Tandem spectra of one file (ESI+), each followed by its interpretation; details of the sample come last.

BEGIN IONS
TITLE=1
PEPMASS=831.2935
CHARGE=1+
54.0000 4
56.9267 5
72.9332 6
98.0601 30 C5H8NO+
99.0919 7 C5H11N2+
115.0863 53 C5H11N2O+
145.0282 6 C9H5O2+
147.0438 38 C9H7O2+
177.0548 82 C10H9O3+
263.1384 35 C14H19N2O3+
265.1528 8 C12H22N2NaO3+
345.0959 12 C18H17O7+
450.5419 7
463.1839 100 C24H28N2NaO6+
487.9530 8
END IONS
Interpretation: Ion formula probably C41H48N2NaO15+. Another ion of the same compound would help confirm this. Confidence 0.84. Retention 241 s.

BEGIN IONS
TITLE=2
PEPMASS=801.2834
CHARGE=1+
109.0278 2
147.0443 3
177.0544 8 C10H9O3+
197.0204 2
205.0472 2
245.9337 2
343.0787 16 C16H16NaO7+
461.1636 3
463.1832 100 C24H28N2NaO6+
464.1867 10
537.1367 3
555.1465 2
633.1356 2
650.2802 2
699.7405 2
735.4695 2
774.0657 2
801.2771 10 C40H46N2NaO14+ (precursor)
END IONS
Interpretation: Likely formula C40H46N2O14 ([M+Na]+, ion C40H46N2NaO14+). Class: Cinnamic acids and derivatives. Another ion of the same compound would help confirm this. Confidence 0.82. Retention 242 s.

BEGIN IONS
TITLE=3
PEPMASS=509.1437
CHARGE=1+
109.0648 3
122.0359 1
137.0596 48 C8H9O2+
138.0629 2
153.0180 1
295.0587 3
299.0540 3
322.0457 6
323.0523 2
339.0497 3
340.0574 10 C18H12O7+•
341.0630 1
355.0810 100 C19H15O7+ (loss of C8H10O3)
356.0842 11
367.0815 3
491.1335 10 C27H23O9+ (loss of H2O)
509.1429 8 C27H25O10+ (precursor)
END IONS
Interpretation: Likely formula C27H24O10 ([M+H]+, ion C27H25O10+). Confidence 0.86. Retention 242 s.
Possible structures for C27H24O10 [M+H]+ (probability): 0.15 COc1cc(C2c3c(cc(OC)c(O)c3OC)-c3oc4cc(O)cc(O)c4c(=O)c3C2CO)ccc1O; 0.85 none of these

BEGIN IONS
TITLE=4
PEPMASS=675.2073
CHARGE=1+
85.0283 4 C4H5O2+
141.0186 2
147.0440 2
149.0598 2
153.0184 2
153.0547 2
177.0541 6 C10H9O3+
255.2105 2
270.0512 2
301.2153 6
310.1182 4
315.0476 10
316.0544 4
328.1301 11 C19H20O5+•
329.0655 14 C17H13O7+
331.0808 100 C17H15O7+
332.0837 7
373.0904 5 C19H17O8+
END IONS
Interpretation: Ion formula probably C36H35O13+. Confidence 0.51. Retention 243 s.

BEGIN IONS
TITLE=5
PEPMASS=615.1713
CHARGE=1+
85.0285 9 C4H5O2+
105.0697 11 C8H9+
133.0647 21 C9H9O+
161.0596 100 C10H9O2+
162.0639 5
177.0546 9 C10H9O3+
178.0622 42 C10H10O3+•
184.0502 4
191.0703 10 C11H11O3+
193.0858 67 C11H13O3+
194.0894 5
215.0679 13
241.0503 4 C14H9O4+
259.0789 16
315.0491 5 C16H11O7+
329.0657 19 C17H13O7+
331.0808 46 C17H15O7+
451.1569 31
END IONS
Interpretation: Ion formula probably C30H31O14+. A better scan would help confirm this. Confidence 0.74. Retention 246 s.

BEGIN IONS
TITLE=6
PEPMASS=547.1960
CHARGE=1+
107.0490 8 C7H7O+
119.0490 11 C8H7O+
147.0439 100 C9H7O2+
148.0472 5
167.0701 10 C9H11O3+
201.0901 3
229.0855 5 C14H13O3+
231.1009 6 C14H15O3+
263.1071 3
291.1011 5 C19H15O3+
308.1048 2
319.0950 2
323.1271 4
351.1219 5 C21H19O5+ (loss of C10H12O4)
353.1021 3
368.1243 5
383.1487 29 C22H23O6+ (loss of C9H8O3)
384.1517 4
END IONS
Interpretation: Likely formula C31H30O9 ([M+H]+, ion C31H31O9+). Confidence 0.75. Retention 247 s.

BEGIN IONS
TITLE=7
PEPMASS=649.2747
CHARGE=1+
145.0285 13 C9H5O2+
147.0447 12 C9H7O2+
155.0697 5 C8H11O3+
163.0391 8 C9H7O3+
167.0704 40 C9H11O3+
177.0545 54 C10H9O3+
201.0541 89 C12H9O3+
213.0540 29 C13H9O3+
231.0649 24 C13H11O4+
265.1539 5 C14H21N2O3+
303.0655 27 C19H11O4+
320.0677 17 C19H12O5+•
335.0909 83 C20H15O5+
336.0966 5
355.1177 20 C20H19O6+
367.1175 100 C21H19O6+
368.1177 11
385.1314 6
END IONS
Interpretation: Likely formula C35H40N2O10 ([M+H]+, ion C35H41N2O10+). Confidence 0.85. Retention 249 s.
Possible structures for C35H40N2O10 [M+H]+ (probability): 0.10 COc1cc(C=CC(=O)NCCCCNC(=O)C=Cc2cc(OC)c3c(c2)C(CO)C(c2cc(OC)c(O)c(OC)c2)O3)ccc1O (in silico); 0.90 none of these

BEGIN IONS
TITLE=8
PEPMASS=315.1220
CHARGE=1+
131.0492 4
137.0601 10 C8H9O2+ (loss of C10H10O3)
151.0384 3
161.0596 27 C10H9O2+ (loss of C8H10O3)
177.0546 4 C10H9O3+ (loss of C8H10O2)
195.0809 14 C14H11O+ (loss of C4H8O4)
223.0754 22 C15H11O2+ (loss of C3H8O3)
224.0822 3
237.0911 4 C16H13O2+ (loss of C2H6O3)
251.0693 5 C16H11O3+ (loss of C2H8O2)
255.1017 17 C16H15O3+ (loss of C2H4O2)
265.0863 6 C17H13O3+ (loss of CH6O2)
268.0731 4
269.0809 3
283.0961 100 C17H15O4+ (loss of CH4O)
284.1017 15
285.1118 3
315.1199 23 C18H19O5+ (precursor)
END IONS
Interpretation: Ion formula C18H19O5+; adduct and structure open. A better scan would help confirm this. Confidence 0.92. Retention 250 s.

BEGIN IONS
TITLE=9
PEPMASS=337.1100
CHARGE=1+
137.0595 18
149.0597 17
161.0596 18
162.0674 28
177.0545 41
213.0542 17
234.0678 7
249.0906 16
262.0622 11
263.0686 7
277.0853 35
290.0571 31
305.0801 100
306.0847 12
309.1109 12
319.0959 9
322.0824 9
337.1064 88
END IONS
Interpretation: Likely calcium adduct ion: CaC17H19N3O2+. Confidence 0.64. Retention 253 s.

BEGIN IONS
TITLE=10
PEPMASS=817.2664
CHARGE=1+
52.0013 1
145.0281 7 C9H5O2+
147.0441 15 C9H7O2+
175.0360 7 C8H8NaO3+
177.0545 36 C10H9O3+
189.0512 2
204.0399 7
205.0471 100 C9H10NaO4+
206.0501 4
207.0644 3
215.1429 4 C15H19O+
232.0705 4
265.1541 11
291.1339 2
360.3758 2
429.1516 8 C21H26NaO8+
441.2020 3
762.5259 2
END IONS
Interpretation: Ion formula probably C41H46NaO16+. Confidence 0.61. Retention 255 s.

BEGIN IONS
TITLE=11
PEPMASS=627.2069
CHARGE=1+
119.0492 7 C8H7O+
131.0487 2
147.0440 100 C9H7O2+
148.0475 14
151.0388 10 C8H7O3+
153.0550 3
163.0755 4
165.0543 4
167.0698 3
177.0540 4 C10H9O3+
181.0494 17 C9H9O4+
191.0701 34 C11H11O3+
207.0646 3
208.0722 10 C11H12O4+•
225.0758 3
226.0833 2
256.9858 2
273.1086 2
END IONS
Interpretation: Ion formula C32H35O13+; adduct and structure open. A better scan would help confirm this. Confidence 0.94. Retention 257 s.

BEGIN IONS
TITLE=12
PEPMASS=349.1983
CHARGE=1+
67.0544 9 C5H7+
81.0699 13 C6H9+
93.0696 9 C7H9+
107.0852 7 C8H11+
117.0698 3 C9H9+
133.1008 4 C10H13+
149.1321 7 C11H17+
155.0104 9
159.1165 4 C12H15+ (loss of C6H15NaO5)
195.1377 3 C12H19O2+ (loss of C6H11NaO3)
250.0621 3
275.1998 7 C18H27O2+ (loss of H3NaO3)
278.0567 10
289.0489 10
306.0530 13
317.0435 4
334.0478 6
349.1984 100 C18H30NaO5+ (precursor)
END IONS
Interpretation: Ion formula probably C18H30NaO5+. Confidence 0.53. Retention 258 s.

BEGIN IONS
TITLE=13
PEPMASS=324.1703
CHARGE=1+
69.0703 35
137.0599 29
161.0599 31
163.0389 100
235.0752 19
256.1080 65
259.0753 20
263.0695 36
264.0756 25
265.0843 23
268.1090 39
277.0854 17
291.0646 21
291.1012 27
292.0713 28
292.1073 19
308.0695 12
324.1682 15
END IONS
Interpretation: Ion formula C19H22N3O2+; adduct and structure open. A better scan would help confirm this. Retention 259 s.

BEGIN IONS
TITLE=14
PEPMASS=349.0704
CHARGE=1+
67.0544 1
81.0699 3
93.0696 2
95.0854 2
131.0850 1
132.0342 1
149.1324 2
155.0105 1
159.1168 3
275.2000 2
278.0579 10 C17H10O4+•
289.0491 8
306.0516 8 C18H10O5+•
317.0425 6
318.0475 2
321.0750 2 C19H13O5+ (loss of CO)
334.0466 7 C19H10O6+•
349.0704 100 C20H13O6+ (precursor)
END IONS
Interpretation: Ion formula probably C20H13O6+. Confidence 0.70. Retention 261 s.

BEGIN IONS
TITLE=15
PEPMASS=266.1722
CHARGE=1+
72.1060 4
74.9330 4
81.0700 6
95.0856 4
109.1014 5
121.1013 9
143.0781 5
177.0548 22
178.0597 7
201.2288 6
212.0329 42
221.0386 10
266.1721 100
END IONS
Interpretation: Ion formula probably C13H25NNaO3+. Another ion of the same compound would help confirm this. Retention 261 s.

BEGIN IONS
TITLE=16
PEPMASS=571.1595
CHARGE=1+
91.0541 2
119.0492 10 C8H7O+
147.0440 100 C9H7O2+
148.0474 4
221.0808 15 C12H13O4+
235.0756 2
263.0693 2
291.0651 1
295.0953 3
308.0677 3
323.0911 23 C19H15O5+
324.0947 2
351.0866 5 C20H15O6+
571.1649 4 C32H27O10+ (precursor)
END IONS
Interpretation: Ion formula probably C32H27O10+. Confidence 0.79. Retention 267 s.

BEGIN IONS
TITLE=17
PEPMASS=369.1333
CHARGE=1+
81.0701 12 C6H9+
107.0492 11 C7H7O+
137.0596 15 C8H9O2+
147.0440 100 C9H7O2+
149.0596 9 C9H9O2+
151.0396 9 C8H7O3+
167.0702 29 C9H11O3+
177.0547 22 C10H9O3+ (loss of C11H12O3)
181.0495 23 C9H9O4+ (loss of C12H12O2)
187.0759 9 C12H11O2+ (loss of C9H10O4)
229.0747 18
249.0901 9 C17H13O2+ (loss of C4H8O4)
277.0858 17 C18H13O3+ (loss of C3H8O3)
277.2159 16
309.1115 14 C19H17O4+ (loss of C2H4O2)
337.1068 55 C20H17O5+ (loss of CH4O)
338.1132 11
369.1322 29 C21H21O6+ (precursor)
END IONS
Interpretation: Ion formula probably C21H21O6+. Confidence 0.78. Retention 268 s.

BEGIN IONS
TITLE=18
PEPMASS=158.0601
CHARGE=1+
56.9652 10
67.0547 7
79.0543 10
81.0701 8
89.0387 69 C7H5+ (loss of C3H3NO)
91.0543 16 C7H7+ (loss of C3HNO)
97.0076 7
105.0699 19
117.0336 100 C8H5O+ (loss of C2H3N)
117.0699 51
117.9597 9
125.0025 7
129.0700 14
130.0651 17 C9H8N+ (loss of CO)
131.0856 76
135.0444 9
142.0777 12
158.0601 90 C10H8NO+ (precursor)
END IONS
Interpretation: Ion formula probably C10H8NO+. Confidence 0.53. Retention 269 s.

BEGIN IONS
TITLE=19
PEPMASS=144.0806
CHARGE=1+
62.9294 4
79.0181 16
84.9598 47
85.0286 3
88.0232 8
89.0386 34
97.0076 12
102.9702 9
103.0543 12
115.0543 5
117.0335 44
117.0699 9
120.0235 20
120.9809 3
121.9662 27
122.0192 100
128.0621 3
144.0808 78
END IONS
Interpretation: Ion formula probably C10H10N+. Some main peaks are unassigned, so the spectrum may be mixed. Retention 270 s.

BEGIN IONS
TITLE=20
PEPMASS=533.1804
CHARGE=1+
107.0491 2
119.0492 12 C8H7O+
137.0598 15 C8H9O2+
147.0440 100 C9H7O2+
148.0473 4
153.0547 8 C8H9O3+
161.0596 2
167.0702 5 C9H11O3+
177.0546 4
201.0539 7 C12H9O3+
215.0703 5 C13H11O3+
229.0857 5 C14H13O3+
249.0895 2
277.0851 2
309.1118 4 C19H17O4+
337.1074 8 C20H17O5+ (loss of C10H12O4)
354.1122 2
369.1327 17 C21H21O6+ (loss of C9H8O3)
END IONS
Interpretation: Likely formula C30H28O9 ([M+H]+, ion C30H29O9+). Confidence 0.78. Retention 270 s.

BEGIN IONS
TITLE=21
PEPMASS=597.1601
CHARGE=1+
119.0493 11 C8H7O+
137.0597 28 C8H9O2+
147.0441 100 C9H7O2+
148.0473 4
153.0183 7 C7H5O4+
153.0550 4 C8H9O3+
181.0496 6 C9H9O4+
191.0337 3
207.0655 7 C11H11O4+
241.0501 4 C14H9O4+
251.0916 3
315.0859 25 C17H15O6+
329.0664 8 C17H13O7+
341.0643 5 C18H13O7+
401.1211 3
462.0944 59 C25H18O9+•
463.0988 6
505.1128 3
END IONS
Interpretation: Likely formula C30H28O13 ([M+H]+, ion C30H29O13+). Confidence 0.85. Retention 272 s.

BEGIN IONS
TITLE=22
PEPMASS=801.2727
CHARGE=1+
147.0444 7 C9H7O2+
175.0363 21 C8H8NaO3+
177.0548 7 C10H9O3+
204.0399 8
205.0473 100 C9H10NaO4+
206.0505 4
215.0687 2
218.0552 2
231.0637 2
232.0706 37 C11H13NaO4+•
233.0745 2
236.1044 2
245.0782 7 C12H14NaO4+
395.1115 8
427.1404 2
429.1521 27 C21H26NaO8+
430.1552 2
801.2676 4 C41H46NaO15+ (precursor)
END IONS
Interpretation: Ion formula probably C41H46NaO15+. Confidence 0.65. Retention 273 s.

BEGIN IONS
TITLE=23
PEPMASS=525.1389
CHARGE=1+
151.0391 38 C8H7O3+
153.0183 17 C7H5O4+
178.0624 14 C10H10O3+•
196.0737 7
241.0491 13 C14H9O4+
255.0649 12 C15H11O4+
256.0726 14 C15H12O4+•
284.0681 22 C16H12O5+•
287.0569 7
299.0547 100 C16H11O6+
300.0573 11
311.0550 7 C17H11O6+
312.0625 23 C17H12O6+•
315.0496 20 C16H11O7+
329.0654 76 C17H13O7+ (loss of C10H12O4)
330.0727 27 C17H14O7+•
331.0809 89 C17H15O7+ (loss of C10H10O4)
525.1393 48 C27H25O11+ (precursor)
END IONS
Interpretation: Likely formula C27H24O11 ([M+H]+, ion C27H25O11+). Confidence 0.81. Retention 274 s.
Possible structures for C27H24O11 [M+H]+ (probability): 0.20 COc1cc(C(=O)C(CO)Oc2c(OC)cc(-c3cc(=O)c4c(O)cc(O)cc4o3)cc2OC)ccc1O (in silico); 0.80 none of these

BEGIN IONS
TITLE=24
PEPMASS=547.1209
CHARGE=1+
107.0488 5 C7H7O+
119.0492 11 C8H7O+
137.0596 6 C8H9O2+
147.0441 100 C9H7O2+
167.0703 7 C9H11O3+
177.0547 5 C10H9O3+
187.0366 11 C9H8NaO3+
201.0522 23 C10H10NaO3+
218.0552 8
229.0857 5 C14H13O3+
231.1020 7 C14H15O3+
250.0451 5
351.1232 5 C21H19O5+ (loss of C6H5NaO6)
352.0558 39 C17H13NaO7+•
353.0612 5
368.1247 6
383.1496 30
547.1202 28 C27H24NaO11+ (precursor)
END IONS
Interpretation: Likely formula C27H24O11 ([M+Na]+, ion C27H24NaO11+). A better scan would help confirm this. Confidence 0.90. Retention 274 s.

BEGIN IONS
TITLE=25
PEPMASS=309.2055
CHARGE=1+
55.0183 15 C3H3O+
67.0546 18 C5H7+
81.0336 13 C5H5O+
81.0701 19 C6H9+
93.0698 17 C7H9+
95.0491 14 C6H7O+
97.0650 21 C6H9O+
107.0855 14 C8H11+
111.0442 60 C6H7O2+ (loss of C12H22O2)
137.0962 19 C9H13O+ (loss of C9H16O3)
147.0441 25 C9H7O2+ (loss of C9H22O2)
245.0483 14
263.0588 100
277.0846 20
281.0692 70
281.1173 12
291.1947 49 C18H27O3+ (loss of H2O)
309.2036 41 C18H29O4+ (precursor)
END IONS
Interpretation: Ion formula C18H29O4+; adduct and structure open. Confidence 1.00. Retention 275 s.

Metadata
Source given for the study: C57BL/6N
MS platform: Q Exactive
Study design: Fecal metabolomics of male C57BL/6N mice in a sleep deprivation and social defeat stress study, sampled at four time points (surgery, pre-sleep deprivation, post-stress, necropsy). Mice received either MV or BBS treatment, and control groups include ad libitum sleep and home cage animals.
This injection: latitude and longitude as deposited: 42.06 N, 87.67 W; material: rodent bedding; method: C18 reverse phase, positive mode, Q Exactive; extract: methanol-water (1:1); time: pre sleep deprivation
Title: ONR Primary - Stool
Keywords: sleep, GNPS, ONR, Stool, Metabolomics
